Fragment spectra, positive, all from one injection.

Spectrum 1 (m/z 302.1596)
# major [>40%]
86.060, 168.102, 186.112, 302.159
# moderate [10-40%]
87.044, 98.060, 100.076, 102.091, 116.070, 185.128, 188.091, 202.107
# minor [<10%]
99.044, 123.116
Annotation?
Tentative formulas, best first: C14H24NO6+ 0.34. Small ions: 102.091 C5H12NO+, 98.060 C5H8NO+, 86.060 C4H8NO+. Elutes at 0.5 min.

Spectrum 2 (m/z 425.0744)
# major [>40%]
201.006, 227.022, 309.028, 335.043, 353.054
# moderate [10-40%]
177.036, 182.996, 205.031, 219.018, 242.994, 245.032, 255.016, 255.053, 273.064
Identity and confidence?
Tentative formulas, best first: C12H23N2NaO9PS+ 0.19; C16H17N4O8S+ 0.09. Elutes at 1.5 min.

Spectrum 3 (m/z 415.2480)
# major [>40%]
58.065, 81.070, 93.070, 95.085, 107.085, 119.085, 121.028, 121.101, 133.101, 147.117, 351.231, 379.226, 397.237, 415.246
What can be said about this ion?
Neutral losses: H2O to 397.237, CH2O2 + H2O to 351.231. Small ions: 133.101 C10H13+, 93.070 C7H9+, 58.065 C3H8N+. Elutes at 4.2 min.

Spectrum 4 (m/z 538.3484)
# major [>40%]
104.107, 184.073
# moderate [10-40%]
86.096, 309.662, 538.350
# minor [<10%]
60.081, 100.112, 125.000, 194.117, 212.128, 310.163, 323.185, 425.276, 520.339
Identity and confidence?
Probably LPC 18:1;O, C26H52NO8P, as [M+H]+. Estimated probability 0.89. Elutes at 5.3 min.

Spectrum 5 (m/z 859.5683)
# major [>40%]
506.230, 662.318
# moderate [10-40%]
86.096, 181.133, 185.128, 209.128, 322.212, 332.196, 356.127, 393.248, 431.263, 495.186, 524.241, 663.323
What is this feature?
Small ions: 86.096 C5H12N+. Commonly read as 86.096 (leucine or isoleucine immonium), though other structures fit. Elutes at 5.7 min.

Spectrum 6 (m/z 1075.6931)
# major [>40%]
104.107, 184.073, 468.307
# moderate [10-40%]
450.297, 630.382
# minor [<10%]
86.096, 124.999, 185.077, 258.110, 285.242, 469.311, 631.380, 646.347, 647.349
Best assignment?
Small ions: 104.107 C5H14NO+, 86.096 C5H12N+. Commonly read as 104.107 (choline), though other structures fit. Elutes at 5.9 min.

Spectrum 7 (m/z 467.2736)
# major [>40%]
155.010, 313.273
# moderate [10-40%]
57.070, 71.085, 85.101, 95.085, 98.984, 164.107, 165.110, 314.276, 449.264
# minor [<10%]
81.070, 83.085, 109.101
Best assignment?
Ion formula probably C22H44O8P+. Estimated probability 0.68. Elutes at 6.8 min.

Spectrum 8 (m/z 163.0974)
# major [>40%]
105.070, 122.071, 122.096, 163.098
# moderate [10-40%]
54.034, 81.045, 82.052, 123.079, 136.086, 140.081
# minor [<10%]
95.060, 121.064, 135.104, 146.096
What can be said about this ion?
Ion formula C8H11N4+; adduct and structure open. Elutes at 9.9 min.

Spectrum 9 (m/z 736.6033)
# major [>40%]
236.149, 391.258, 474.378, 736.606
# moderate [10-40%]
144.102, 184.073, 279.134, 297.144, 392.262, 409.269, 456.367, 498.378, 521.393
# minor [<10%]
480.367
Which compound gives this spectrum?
Small ions: 144.102 C7H14NO2+. Elutes at 10.7 min.

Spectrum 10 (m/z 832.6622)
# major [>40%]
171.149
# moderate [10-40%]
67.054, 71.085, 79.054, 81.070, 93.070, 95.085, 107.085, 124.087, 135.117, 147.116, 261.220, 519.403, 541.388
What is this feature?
Small ions: 171.149 C9H19N2O+, 93.070 C7H9+, 81.070 C6H9+. Elutes at 11.2 min.

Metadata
Organism: Alternaria
Mass spectrometer: Q Exactive
Extract: ethyl acetate
Material: fungal culture extract
Method: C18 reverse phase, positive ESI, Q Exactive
Time: 3 weeks
Data set: Chemical and Genetic Fungal Diversity
Keywords: LCMS, ALTERNARIA
